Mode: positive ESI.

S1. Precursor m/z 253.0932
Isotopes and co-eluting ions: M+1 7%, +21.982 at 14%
strong (>30%): 136.0759 [C8H10NO+] 137.0460 [C5H5N4O+]
medium (5-30%): 70.0652 [C4H8N+] 84.0813 [C5H10N+] 86.0969 129.1023
weak (<5%): 60.0445 84.0449 173.1292 175.1191
What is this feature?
Tentatively Deoxyinosine, O=c1[nH]cnc2c1ncn2C1CC(O)C(CO)O1 or a related isomer (C10H12N4O4, [M+H]+). Observed at 102 s. Energy setting: 30.
Candidates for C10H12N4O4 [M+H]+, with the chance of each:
Deoxyinosine, O=c1[nH]cnc2c1ncn2C1CC(O)C(CO)O1 0.25
something else 0.75

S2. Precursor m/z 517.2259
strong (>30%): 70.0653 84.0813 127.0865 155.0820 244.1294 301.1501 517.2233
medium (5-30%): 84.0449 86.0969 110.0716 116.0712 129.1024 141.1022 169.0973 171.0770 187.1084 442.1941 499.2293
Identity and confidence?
Mass differences fit C2H5NO2 to 442.1941. Fragments with one fitting formula: 171.0770 C7H11N2O3+, 169.0973 C8H13N2O2+, 155.0820 C7H11N2O2+, 141.1022 C7H13N2O+, 129.1024 C6H13N2O+, 127.0865 C6H11N2O+, 116.0712 C5H10NO2+, 110.0716 C5H8N3+, 86.0969 C5H12N+, 84.0813 C5H10N+, 84.0449 C4H6NO+, 70.0653 C4H8N+. Possible markers: 110.0716 (histidine immonium), 86.0969 (leucine or isoleucine immonium), 84.0813 (lysine or pipecolate immonium). Observed at 114 s. Energy setting: 30.

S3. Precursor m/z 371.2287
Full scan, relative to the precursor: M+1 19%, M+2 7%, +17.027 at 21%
strong (>30%): 371.2290 [precursor]
medium (5-30%): 84.0813 [C5H10N+] 308.1970 [C16H26N3O3+] 326.2074 [C16H28N3O4+]
weak (<5%): 70.0652 [C4H8N+] 86.0968 [C5H12N+] 110.0962 [C7H12N+] 112.1120 [C7H14N+] 130.0865 [C6H12NO2+] 137.1076 [C8H13N2+] 157.0973 [C7H13N2O2+] 215.1396 [C10H19N2O3+] 221.1651 [C13H21N2O+] 264.2073 [C15H26N3O+] 266.1868 [C14H24N3O2+] 282.2176 [C15H28N3O2+] 284.1967 [C14H26N3O3+] 329.2187 [C15H29N4O4+]
Best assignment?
Likely formula C17H30N4O5 ([M+H]+, ion C17H31N4O5+). Observed at 104 s. Energy setting: 30.

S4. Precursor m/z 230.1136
strong (>30%): 86.0605 [C4H8NO+] 98.0603 [C5H8NO+] 182.0812 194.0813 212.0917 230.1134 [precursor]
medium (5-30%): 60.0810 [C3H10N+] 70.0652 [C4H8N+] 72.0808 [C4H10N+] 84.0813 [C5H10N+] 86.0969 [C5H12N+] 97.0287 [C5H5O2+] 100.0760 [C5H10NO+] 114.0662 [C4H8N3O+] 129.1022 [C6H13N2O+] 142.0864 [C7H12NO2+] 143.0900 147.1131 [C6H15N2O2+]
Identity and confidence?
Ion formula probably C9H16N3O4+. Another ion of the same compound would help confirm this. The spectrum may be mixed. Observed at 94 s. Energy setting: 30.

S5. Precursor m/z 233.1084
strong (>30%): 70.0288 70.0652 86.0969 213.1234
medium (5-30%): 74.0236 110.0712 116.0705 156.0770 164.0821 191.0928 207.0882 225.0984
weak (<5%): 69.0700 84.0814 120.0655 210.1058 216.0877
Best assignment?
Fragments with one fitting formula: 156.0770 C6H10N3O2+, 116.0705 C5H10NO2+, 110.0712 C5H8N3+, 86.0969 C5H12N+, 74.0236 C2H4NO2+, 70.0652 C4H8N+, 70.0288 C3H4NO+. Possible markers: 86.0969 (leucine or isoleucine immonium), 70.0652 (proline immonium). The spectrum may be mixed. Observed at 97 s. Energy setting: 30.

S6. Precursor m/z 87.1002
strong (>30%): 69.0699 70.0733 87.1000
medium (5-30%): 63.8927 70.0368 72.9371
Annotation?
Mass differences fit NH3 to 70.0733. The spectrum may be mixed. Observed at 108 s. Energy setting: 30.

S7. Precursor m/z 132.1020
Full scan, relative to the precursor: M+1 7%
strong (>30%): 86.0969 [C5H12N+]
medium (5-30%): 69.0700 [C5H9+]
What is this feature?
Tentatively Isoleucine, CCC(C)C(N)C(=O)O or a related isomer (C6H13NO2, [M+H]+). Observed at 103 s. Energy setting: 30.
Candidates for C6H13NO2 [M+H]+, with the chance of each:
Isoleucine, CCC(C)C(N)C(=O)O 0.26
Leucine, CC(C)CC(N)C(=O)O 0.09
Norleucine, CCCCC(N)C(=O)O 0.03
something else 0.62

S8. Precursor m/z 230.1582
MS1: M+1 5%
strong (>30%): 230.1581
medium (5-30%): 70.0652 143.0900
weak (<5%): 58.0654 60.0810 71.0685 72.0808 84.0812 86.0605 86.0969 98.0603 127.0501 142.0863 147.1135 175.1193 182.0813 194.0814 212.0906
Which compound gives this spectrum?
Ion formula C11H21N2O3+; adduct and structure open. The selected precursor is its M+1 isotope peak. Observed at 111 s. Energy setting: 30.

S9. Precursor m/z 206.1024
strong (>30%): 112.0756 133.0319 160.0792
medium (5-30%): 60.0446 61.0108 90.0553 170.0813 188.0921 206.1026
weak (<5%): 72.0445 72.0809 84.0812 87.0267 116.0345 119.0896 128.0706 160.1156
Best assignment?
Likely formula C8H15NO5 ([M+H]+, ion C8H16NO5+). The spectrum may be mixed. Observed at 100 s. Energy setting: 30.

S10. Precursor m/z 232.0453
strong (>30%): 144.0292 [C5H6NO4+] 190.0347 [C6H8NO6+]
medium (5-30%): 72.0808 87.0557 98.0239 [C4H4NO2+] 127.0865 152.0706 173.0921 186.1240 198.0762 215.1026
weak (<5%): 84.0812 118.0866 169.0973 214.0357
What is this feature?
Likely formula C8H9NO7 ([M+H]+, ion C8H10NO7+). The spectrum may be mixed. Observed at 102 s. Energy setting: 30.

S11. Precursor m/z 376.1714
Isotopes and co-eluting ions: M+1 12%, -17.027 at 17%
strong (>30%): 86.0969 [C5H12N+] 136.0620 263.0875 [C9H15N2O7+] 376.1715 [precursor]
medium (5-30%): 70.0288 [C3H4NO+] 84.0812 [C5H10N+] 102.0552 [C4H8NO2+] 130.0500 [C5H8NO3+] 148.0606 [C5H10NO4+] 217.0823 [C8H13N2O5+] 229.1185 [C10H17N2O4+] 245.0782 358.1609 [C15H24N3O7+]
weak (<5%): 69.0700 [C5H9+] 84.0450 [C4H6NO+] 97.0288 [C5H5O2+]
Best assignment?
Tentatively Ile-Asp-Glu, CCC(C)C(N)C(=O)NC(CC(=O)O)C(=O)NC(CCC(=O)O)C(=O)O or a related isomer (C15H25N3O8, [M+H]+). Observed at 112 s. Energy setting: 30.
Candidates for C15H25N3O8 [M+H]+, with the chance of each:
Ile-Asp-Glu, CCC(C)C(N)C(=O)NC(CC(=O)O)C(=O)NC(CCC(=O)O)C(=O)O 0.38
Leu-Asp-Glu, CC(C)CC(N)C(=O)NC(CC(=O)O)C(=O)NC(CCC(=O)O)C(=O)O 0.05
something else 0.57

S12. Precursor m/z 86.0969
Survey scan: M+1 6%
strong (>30%): 69.0700 [C5H9+] 86.0969 [precursor]
medium (5-30%): 56.0497 [C3H6N+] 57.0576 58.0655 [C3H8N+]
weak (<5%): 67.0545
Annotation?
Likely formula C5H11N ([M+H]+, ion C5H12N+). Observed at 104 s. Energy setting: 30.

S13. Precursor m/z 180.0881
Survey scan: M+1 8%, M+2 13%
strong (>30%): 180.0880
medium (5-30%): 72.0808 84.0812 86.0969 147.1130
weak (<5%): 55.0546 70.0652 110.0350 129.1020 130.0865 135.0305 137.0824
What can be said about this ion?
Ion formula probably C7H10N5O+. The call may need more than this one scan. Observed at 108 s. Energy setting: 30.

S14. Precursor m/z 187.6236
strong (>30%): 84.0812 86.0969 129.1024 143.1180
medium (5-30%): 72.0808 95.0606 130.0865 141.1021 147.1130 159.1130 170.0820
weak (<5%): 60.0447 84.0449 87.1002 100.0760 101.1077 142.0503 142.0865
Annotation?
Unassigned. Observed at 104 s. Energy setting: 30.

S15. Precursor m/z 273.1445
strong (>30%): 84.0812 [C5H10N+] 86.0968 [C5H12N+] 114.0662 175.1190 273.1445 [precursor]
medium (5-30%): 70.0652 [C4H8N+] 72.0809 [C4H10N+] 84.0448 [C4H6NO+] 85.0845 116.0708 158.0931 165.1021 [C9H13N2O+] 197.1288 [C10H17N2O2+] 219.1131 [C12H15N2O2+] 237.1234 [C12H17N2O3+] 250.1749 255.1336 [C12H19N2O4+] 264.1505
What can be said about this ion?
Likely formula C12H20N2O5 ([M+H]+, ion C12H21N2O5+). This scan alone may not settle the call. The spectrum may be mixed. Observed at 112 s. Energy setting: 30.

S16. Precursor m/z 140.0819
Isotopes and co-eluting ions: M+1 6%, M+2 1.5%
strong (>30%): 140.0819 [precursor]
medium (5-30%): 70.0652 [C4H8N+] 112.0869 [C5H10N3+]
weak (<5%): 71.0603 80.9455 111.9683 116.9659
Annotation?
Likely formula C6H9N3O ([M+H]+, ion C6H10N3O+). Observed at 111 s. Energy setting: 30.

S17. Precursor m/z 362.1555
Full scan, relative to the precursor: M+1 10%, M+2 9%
strong (>30%): 72.0808 [C4H10N+] 148.0605 [C5H10NO4+] 187.1078 [C8H15N2O3+] 215.1029 [C9H15N2O4+]
medium (5-30%): 84.0812 [C5H10N+] 86.0969 [C5H12N+] 130.0501 [C5H8NO3+] 141.1024 [C7H13N2O+] 170.0815 [C8H12NO3+] 316.1371
weak (<5%): 70.0651 84.0449 [C4H6NO+] 102.0550 [C4H8NO2+] 169.0969 [C8H13N2O2+] 229.1181
What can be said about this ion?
Tentatively Asp-Val-Glu, CC(C)C(NC(=O)C(N)CC(=O)O)C(=O)NC(CCC(=O)O)C(=O)O or a related isomer (C14H23N3O8, [M+H]+). Observed at 111 s. Energy setting: 30.
Candidates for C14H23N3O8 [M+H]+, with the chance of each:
Asp-Val-Glu, CC(C)C(NC(=O)C(N)CC(=O)O)C(=O)NC(CCC(=O)O)C(=O)O 0.42
Val-Asp-Glu, CC(C)C(N)C(=O)NC(CC(=O)O)C(=O)NC(CCC(=O)O)C(=O)O 0.07
something else 0.51

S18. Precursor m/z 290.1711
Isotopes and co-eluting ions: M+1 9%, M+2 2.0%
strong (>30%): 72.0808 [C4H10N+] 143.1180 [C7H15N2O+] 171.1129 [C8H15N2O2+]
medium (5-30%): 70.0652 [C4H8N+] 120.0655 [C4H10NO3+] 175.1194 187.1079 [C8H15N2O3+] 201.1232 [C9H17N2O3+] 215.1030 [C9H15N2O4+] 272.1614 [C12H22N3O4+]
weak (<5%): 74.0602 84.0813 145.9661 174.0390 207.9662 244.1170
What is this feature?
Tentatively Val-Ala-Thr, CC(NC(=O)C(N)C(C)C)C(=O)NC(C(=O)O)C(C)O or a related isomer (C12H23N3O5, [M+H]+). Observed at 100 s. Energy setting: 30.
Candidates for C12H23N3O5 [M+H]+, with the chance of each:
Val-Ala-Thr, CC(NC(=O)C(N)C(C)C)C(=O)NC(C(=O)O)C(C)O 0.56
Ala-Val-Thr, CC(N)C(=O)NC(C(=O)NC(C(=O)O)C(C)O)C(C)C 0.03
something else 0.41

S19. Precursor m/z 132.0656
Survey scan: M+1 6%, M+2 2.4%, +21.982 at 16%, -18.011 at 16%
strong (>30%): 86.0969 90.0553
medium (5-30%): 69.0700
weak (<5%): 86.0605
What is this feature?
Likely formula C5H9NO3 ([M+H]+, ion C5H10NO3+). Some main peaks are unassigned, so the spectrum may be mixed. Observed at 100 s. Energy setting: 30.

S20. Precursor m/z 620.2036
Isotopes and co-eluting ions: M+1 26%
strong (>30%): 97.0286 [C5H5O2+] 115.0389 [C5H7O3+] 133.0496 [C5H9O4+] 171.0289 [C7H7O5+] 189.0394 [C7H9O6+] 265.0919 [C10H17O8+]
medium (5-30%): 57.0338 [C3H5O+] 69.0336 [C4H5O+] 73.0285 [C3H5O2+] 85.0291 [C4H5O2+] 143.0337 [C6H7O4+] 145.0495 [C6H9O4+] 169.0494 [C8H9O4+] 187.0601 [C8H11O5+] 207.0504 [C7H11O7+] 211.0600 [C10H11O5+] 229.0709 [C10H13O6+] 247.0811 [C10H15O7+]
Identity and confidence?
Likely formula C22H34O19 ([M+NH4]+, ion C22H38NO19+). Observed at 107 s. Energy setting: 30.
Candidates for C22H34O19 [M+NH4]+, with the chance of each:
Ribocitrin, O=C(O)CCC(CC(=O)O)(OC1OC(CO)C(OC2OC(CO)C(O)C2OC2OC(CO)C(O)C2O)C1O)C(=O)O 0.43
O=C(O)CCC(CC(=O)O)(OC1OC(CO)C(OC2OC(CO)C(O)C2O)C1OC1OC(CO)C(O)C1O)C(=O)O 0.11
something else 0.46

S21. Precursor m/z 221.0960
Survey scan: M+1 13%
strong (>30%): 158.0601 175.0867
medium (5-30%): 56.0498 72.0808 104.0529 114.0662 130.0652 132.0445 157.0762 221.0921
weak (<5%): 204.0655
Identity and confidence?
Ion formula C8H17N2O3S+; adduct and structure open. This scan alone may not settle the call. Observed at 97 s. Energy setting: 30.

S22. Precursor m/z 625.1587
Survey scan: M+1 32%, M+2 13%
strong (>30%): 287.0736 [C10H16NaO8+] 419.1161 [C15H24NaO12+] 625.1585 [precursor]
medium (5-30%): 155.0315 [C5H8NaO4+] 305.0833 437.1274 [C15H26NaO13+]
weak (<5%): 361.1099 [C13H22NaO10+] 419.0509
Annotation?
Likely formula C22H34O19 ([M+Na]+, ion C22H34NaO19+). Observed at 107 s. Energy setting: 30.
Candidates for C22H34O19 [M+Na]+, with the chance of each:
Ribocitrin, O=C(O)CCC(CC(=O)O)(OC1OC(CO)C(OC2OC(CO)C(O)C2OC2OC(CO)C(O)C2O)C1O)C(=O)O 0.46
O=C(O)CCC(CC(=O)O)(OC1OC(CO)C(OC2OC(CO)C(O)C2O)C1OC1OC(CO)C(O)C1O)C(=O)O 0.18
something else 0.36

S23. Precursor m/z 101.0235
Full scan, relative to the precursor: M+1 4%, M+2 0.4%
strong (>30%): 55.0182 [C3H3O+] 73.0284 [C3H5O2+]
medium (5-30%): 101.0235 [precursor]
What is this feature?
Ion formula C4H5O3+; adduct and structure open. Observed at 100 s. Energy setting: 30.
Candidates, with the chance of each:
Succinic acid, O=C(O)CCC(=O)O as [M+H-H2O]+ 0.30
Succinic anhydride, O=C1CCC(=O)O1 as [M+H]+ 0.06
something else 0.64

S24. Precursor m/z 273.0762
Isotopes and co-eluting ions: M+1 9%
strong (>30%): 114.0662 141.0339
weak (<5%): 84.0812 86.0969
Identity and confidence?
Mass differences fit C5H8O4 to 141.0339. Fragments with one fitting formula: 114.0662 C4H8N3O+. Observed at 95 s. Energy setting: 30.

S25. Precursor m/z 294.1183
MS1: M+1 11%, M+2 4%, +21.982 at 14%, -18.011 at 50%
strong (>30%): 126.0550 [C6H8NO2+] 138.0551 [C7H8NO2+] 168.0657 [C8H10NO3+] 186.0762 [C8H12NO4+] 276.1080 [C11H18NO7+] 276.1446
medium (5-30%): 70.0651 [C4H8N+] 72.0807 [C4H10N+] 84.0449 [C4H6NO+] 84.0813 [C5H10N+] 86.0969 [C5H12N+] 129.1024 132.1019 [C6H14NO2+] 144.0657 [C6H10NO3+] 144.1017 [C7H14NO2+] 230.1389 248.1492 258.1337
Best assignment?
Tentatively N-Acetylmuramic Acid, CC(=O)NC1C(O)OC(CO)C(O)C1OC(C)C(=O)O (C11H19NO8, [M+H]+). Observed at 99 s. Energy setting: 30.
Candidates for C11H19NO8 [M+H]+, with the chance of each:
N-Acetylmuramic Acid, CC(=O)NC1C(O)OC(CO)C(O)C1OC(C)C(=O)O 0.68
something else 0.32

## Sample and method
Acquired on: Thermo Q Exactive Orbitrap
Run type: pooled QC
Sample: chromatography: Reversed phase; Thermo Hypersil GOLD aQ (100 x 2.1mm,1.9um); material: Feces
Title: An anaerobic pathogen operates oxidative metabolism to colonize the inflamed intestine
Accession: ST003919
